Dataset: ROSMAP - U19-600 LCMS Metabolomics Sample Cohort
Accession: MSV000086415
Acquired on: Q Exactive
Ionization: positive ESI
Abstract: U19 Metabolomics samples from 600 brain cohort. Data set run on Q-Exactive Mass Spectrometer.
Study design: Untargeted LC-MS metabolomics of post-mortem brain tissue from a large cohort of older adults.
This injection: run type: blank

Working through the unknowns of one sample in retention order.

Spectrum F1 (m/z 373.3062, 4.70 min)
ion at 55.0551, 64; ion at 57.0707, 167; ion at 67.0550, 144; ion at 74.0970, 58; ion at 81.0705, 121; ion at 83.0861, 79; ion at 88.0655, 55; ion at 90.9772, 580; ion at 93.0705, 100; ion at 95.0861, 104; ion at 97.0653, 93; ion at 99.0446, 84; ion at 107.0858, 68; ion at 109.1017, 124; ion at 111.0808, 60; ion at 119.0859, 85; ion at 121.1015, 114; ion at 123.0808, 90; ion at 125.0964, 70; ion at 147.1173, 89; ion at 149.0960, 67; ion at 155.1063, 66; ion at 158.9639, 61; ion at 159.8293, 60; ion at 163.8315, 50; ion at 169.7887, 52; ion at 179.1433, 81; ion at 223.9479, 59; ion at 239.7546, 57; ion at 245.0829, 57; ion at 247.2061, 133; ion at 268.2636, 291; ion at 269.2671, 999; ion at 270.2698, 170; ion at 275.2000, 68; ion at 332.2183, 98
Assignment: Best ion formula, uncertain: C20H41N2O4+. Another ion of the same compound would help confirm this.

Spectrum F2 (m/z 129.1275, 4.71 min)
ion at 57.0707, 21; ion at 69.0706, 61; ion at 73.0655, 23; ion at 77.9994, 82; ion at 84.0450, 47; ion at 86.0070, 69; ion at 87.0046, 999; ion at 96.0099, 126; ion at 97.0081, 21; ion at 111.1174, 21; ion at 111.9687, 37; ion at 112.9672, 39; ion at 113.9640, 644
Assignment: C8H17O+; most likely C8H16O as [M+H]+. No structure assigned. Much of the strong signal is not assigned to this ion.

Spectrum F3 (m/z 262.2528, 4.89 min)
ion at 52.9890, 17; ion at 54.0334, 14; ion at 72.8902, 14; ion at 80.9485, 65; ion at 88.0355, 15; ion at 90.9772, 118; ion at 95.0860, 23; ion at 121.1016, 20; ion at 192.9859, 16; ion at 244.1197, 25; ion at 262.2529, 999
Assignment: Best ion formula, uncertain: C18H32N+. Another ion of the same compound would help confirm this.

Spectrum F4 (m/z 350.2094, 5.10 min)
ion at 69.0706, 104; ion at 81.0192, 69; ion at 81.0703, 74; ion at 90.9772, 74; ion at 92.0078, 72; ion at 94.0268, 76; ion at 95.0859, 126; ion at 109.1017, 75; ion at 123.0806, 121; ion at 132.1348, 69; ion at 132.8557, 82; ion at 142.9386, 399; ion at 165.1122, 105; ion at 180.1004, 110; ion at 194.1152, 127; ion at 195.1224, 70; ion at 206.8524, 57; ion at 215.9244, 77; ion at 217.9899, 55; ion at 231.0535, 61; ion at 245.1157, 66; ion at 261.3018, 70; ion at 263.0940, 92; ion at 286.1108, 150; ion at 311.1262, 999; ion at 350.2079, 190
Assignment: Best ion formula, uncertain: C18H33KNO3+. Another ion of the same compound would help confirm this. Much of the strong signal is not assigned to this ion.

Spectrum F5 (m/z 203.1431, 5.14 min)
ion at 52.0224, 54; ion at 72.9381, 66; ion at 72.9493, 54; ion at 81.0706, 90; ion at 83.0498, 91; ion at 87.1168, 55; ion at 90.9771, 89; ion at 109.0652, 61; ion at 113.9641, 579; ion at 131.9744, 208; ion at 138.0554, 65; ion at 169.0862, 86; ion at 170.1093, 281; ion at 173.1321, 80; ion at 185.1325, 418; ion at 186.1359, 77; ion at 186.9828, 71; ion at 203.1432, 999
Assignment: Best ion formula, uncertain: C14H19O+. Another ion of the same compound would help confirm this.

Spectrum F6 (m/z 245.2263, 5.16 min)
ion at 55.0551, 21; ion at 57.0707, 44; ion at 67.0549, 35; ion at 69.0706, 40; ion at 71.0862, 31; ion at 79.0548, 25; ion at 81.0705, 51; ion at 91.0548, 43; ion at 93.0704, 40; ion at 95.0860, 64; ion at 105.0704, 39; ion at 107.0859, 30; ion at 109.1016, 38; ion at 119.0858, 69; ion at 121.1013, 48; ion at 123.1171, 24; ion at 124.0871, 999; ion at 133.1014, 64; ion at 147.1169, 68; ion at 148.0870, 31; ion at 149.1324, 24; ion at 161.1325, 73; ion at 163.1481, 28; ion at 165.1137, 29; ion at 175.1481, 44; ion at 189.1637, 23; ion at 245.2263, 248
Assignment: Composition C18H29+; not identified further. Much of the strong signal is not assigned to this ion.

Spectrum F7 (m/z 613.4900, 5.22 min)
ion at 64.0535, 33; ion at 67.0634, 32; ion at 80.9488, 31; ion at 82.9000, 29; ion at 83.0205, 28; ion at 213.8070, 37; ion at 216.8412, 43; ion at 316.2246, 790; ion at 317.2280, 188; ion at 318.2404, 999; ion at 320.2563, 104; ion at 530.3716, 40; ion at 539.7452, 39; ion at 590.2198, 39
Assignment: Candidate ion formulas, none certain: C33H65N4O6+ (59% of fragment height).

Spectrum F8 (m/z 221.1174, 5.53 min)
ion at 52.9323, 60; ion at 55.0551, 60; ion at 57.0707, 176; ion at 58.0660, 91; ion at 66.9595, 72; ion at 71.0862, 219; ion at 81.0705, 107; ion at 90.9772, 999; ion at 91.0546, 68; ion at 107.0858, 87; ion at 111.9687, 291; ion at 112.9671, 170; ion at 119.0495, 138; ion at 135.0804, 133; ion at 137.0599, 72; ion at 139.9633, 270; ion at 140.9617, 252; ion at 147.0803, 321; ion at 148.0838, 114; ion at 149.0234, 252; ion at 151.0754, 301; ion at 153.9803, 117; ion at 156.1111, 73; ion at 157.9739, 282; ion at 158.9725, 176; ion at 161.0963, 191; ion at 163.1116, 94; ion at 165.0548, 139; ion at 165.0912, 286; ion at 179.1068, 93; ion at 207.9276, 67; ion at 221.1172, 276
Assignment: C13H17O3+; most likely C13H16O3 as [M+H]+. No structure assigned.

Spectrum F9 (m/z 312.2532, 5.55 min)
ion at 57.0707, 839 "C4H9+"; ion at 67.0551, 262 "C5H7+"; ion at 69.0709, 85 "C5H9+"; ion at 71.0863, 84 "C5H11+"; ion at 81.0706, 279 "C6H9+"; ion at 85.1019, 140 "C6H13+"; ion at 89.0604, 225; ion at 90.9773, 163; ion at 93.0705, 145 "C7H9+"; ion at 95.0499, 179 "C6H7O+"; ion at 95.0861, 441 "C7H11+"; ion at 97.1017, 116 "C7H13+"; ion at 107.0862, 148 "C8H11+"; ion at 107.9673, 100; ion at 109.1017, 229 "C8H13+"; ion at 121.0651, 331 "C8H9O+"; ion at 121.1016, 255 "C9H13+"; ion at 123.1172, 134 "C9H15+"; ion at 127.1121, 122 "C8H15O+"; ion at 135.1172, 169 "C10H15+"; ion at 147.1171, 84 "C11H15+"; ion at 149.1328, 183 "C11H17+"; ion at 163.1117, 114 "C11H15O+"; ion at 165.0912, 140 "C10H13O2+"; ion at 165.1279, 108 "C11H17O+"; ion at 177.1642, 141 "C13H21+"; ion at 183.1017, 999 "C10H15O3+"; ion at 184.1051, 160; ion at 192.9108, 103; ion at 233.2266, 106 "C17H29+"; ion at 243.2108, 142; ion at 248.9012, 157; ion at 261.2216, 184; ion at 277.2160, 428; ion at 279.2322, 219; ion at 295.2272, 149 "C18H31O3+"
Assignment: C18H34NO3+; most likely C18H30O3 as [M+NH4]+. No structure assigned.
Chance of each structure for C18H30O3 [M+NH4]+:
- 8-(5-hexylfuran-2-yl)octanoic acid, CCCCCCc1ccc(CCCCCCCC(=O)O)o1: 14%
- other: 86%

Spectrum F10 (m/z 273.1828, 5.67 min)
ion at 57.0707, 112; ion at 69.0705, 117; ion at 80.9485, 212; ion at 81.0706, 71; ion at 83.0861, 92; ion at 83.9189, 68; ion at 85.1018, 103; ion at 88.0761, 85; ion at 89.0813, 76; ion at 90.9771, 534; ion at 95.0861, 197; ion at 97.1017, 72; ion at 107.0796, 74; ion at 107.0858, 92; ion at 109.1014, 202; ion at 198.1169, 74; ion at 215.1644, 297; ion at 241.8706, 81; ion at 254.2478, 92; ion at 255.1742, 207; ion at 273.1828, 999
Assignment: Composition C16H26NaO2+; not identified further. Another ion of the same compound would help confirm this.

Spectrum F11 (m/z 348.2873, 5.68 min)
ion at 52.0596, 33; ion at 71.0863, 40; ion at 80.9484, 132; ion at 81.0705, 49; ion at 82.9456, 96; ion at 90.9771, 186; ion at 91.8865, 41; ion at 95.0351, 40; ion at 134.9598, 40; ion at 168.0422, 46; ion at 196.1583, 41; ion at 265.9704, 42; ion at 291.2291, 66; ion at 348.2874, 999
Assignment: Small ions: 95.0351 C3H3N4+, 81.0705 C6H9+.

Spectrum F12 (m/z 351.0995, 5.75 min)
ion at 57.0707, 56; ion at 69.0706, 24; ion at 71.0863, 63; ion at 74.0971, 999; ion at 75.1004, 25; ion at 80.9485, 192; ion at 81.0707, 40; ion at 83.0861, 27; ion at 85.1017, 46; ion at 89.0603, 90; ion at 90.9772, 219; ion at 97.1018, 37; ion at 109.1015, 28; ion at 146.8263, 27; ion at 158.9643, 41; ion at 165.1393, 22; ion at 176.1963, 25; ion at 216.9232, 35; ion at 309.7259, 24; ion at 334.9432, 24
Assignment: Composition C19H20KO4+; not identified further. Another ion of the same compound would help confirm this. Much of the strong signal is not assigned to this ion.

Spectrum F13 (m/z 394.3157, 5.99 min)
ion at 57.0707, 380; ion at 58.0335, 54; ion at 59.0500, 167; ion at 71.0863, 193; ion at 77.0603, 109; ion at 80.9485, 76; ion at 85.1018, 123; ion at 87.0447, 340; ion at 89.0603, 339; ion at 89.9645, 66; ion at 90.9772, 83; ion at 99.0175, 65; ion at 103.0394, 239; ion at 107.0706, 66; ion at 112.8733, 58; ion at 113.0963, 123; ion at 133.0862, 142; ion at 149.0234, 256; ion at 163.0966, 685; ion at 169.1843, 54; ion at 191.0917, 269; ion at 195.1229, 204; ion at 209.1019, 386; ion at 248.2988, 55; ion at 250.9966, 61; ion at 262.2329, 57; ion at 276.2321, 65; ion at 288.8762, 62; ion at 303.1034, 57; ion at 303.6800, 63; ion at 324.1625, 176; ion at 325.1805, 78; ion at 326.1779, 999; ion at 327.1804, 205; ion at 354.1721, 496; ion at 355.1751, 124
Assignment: Small ions: 149.0234 C8H5O3+, 133.0862 C6H13O3+, 113.0963 C7H13O+, 107.0706 C4H11O3+, 103.0394 C4H7O3+, 89.0603 C4H9O2+, 87.0447 C4H7O2+, 85.1018 C6H13+, 77.0603 C3H9O2+.

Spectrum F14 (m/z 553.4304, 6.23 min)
ion at 50.9547, 59; ion at 89.0347, 73; ion at 89.0603, 999 "C4H9O2+"; ion at 91.8871, 144; ion at 95.1013, 71; ion at 133.0861, 652 "C6H13O3+"; ion at 177.1124, 104 "C8H17O4+"; ion at 284.7349, 78; ion at 327.2009, 118; ion at 341.3505, 81; ion at 445.0827, 84; ion at 486.1736, 76; ion at 545.5490, 82
Assignment: Best ion formula, uncertain: C29H61O9+. Another ion of the same compound would help confirm this.

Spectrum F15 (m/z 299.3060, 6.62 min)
ion at 55.0551, 101 "C4H7+"; ion at 57.0707, 280 "C4H9+"; ion at 67.0550, 93 "C5H7+"; ion at 69.0706, 370 "C5H9+"; ion at 71.0862, 147 "C5H11+"; ion at 80.9485, 118; ion at 81.0705, 302 "C6H9+"; ion at 82.9456, 66; ion at 83.0862, 346 "C6H11+"; ion at 85.1018, 106 "C6H13+"; ion at 86.0606, 87 "C4H8NO+"; ion at 90.9771, 142; ion at 93.0704, 92 "C7H9+"; ion at 95.0861, 248 "C7H11+"; ion at 97.0654, 130 "C6H9O+"; ion at 97.1017, 423 "C7H13+"; ion at 100.0762, 133 "C5H10NO+"; ion at 107.0861, 103 "C8H11+"; ion at 109.1016, 155 "C8H13+"; ion at 111.0808, 133 "C7H11O+"; ion at 111.1172, 198 "C8H15+"; ion at 114.0917, 152 "C6H12NO+"; ion at 121.1014, 163 "C9H13+"; ion at 123.1171, 89 "C9H15+"; ion at 125.0963, 95 "C8H13O+"; ion at 128.1072, 105 "C7H14NO+"; ion at 135.1170, 252 "C10H15+"; ion at 149.1324, 147 "C11H17+"; ion at 151.1479, 65 "C11H19+"; ion at 163.1482, 66 "C12H19+"; ion at 184.8891, 79; ion at 247.2421, 296; ion at 265.2525, 312; ion at 266.2558, 67; ion at 282.2792, 999 "C18H36NO+"; ion at 283.2824, 320
Assignment: C18H39N2O+; most likely C18H38N2O as [M+H]+. No structure assigned. Likely class: Fatty Acyls.

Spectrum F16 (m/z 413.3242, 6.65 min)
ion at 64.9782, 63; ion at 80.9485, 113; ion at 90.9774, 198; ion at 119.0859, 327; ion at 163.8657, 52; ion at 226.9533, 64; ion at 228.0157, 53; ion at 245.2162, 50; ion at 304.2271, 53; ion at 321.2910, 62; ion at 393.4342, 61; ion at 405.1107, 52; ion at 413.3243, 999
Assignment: Composition C22H46NaO5+; not identified further. Another ion of the same compound would help confirm this.
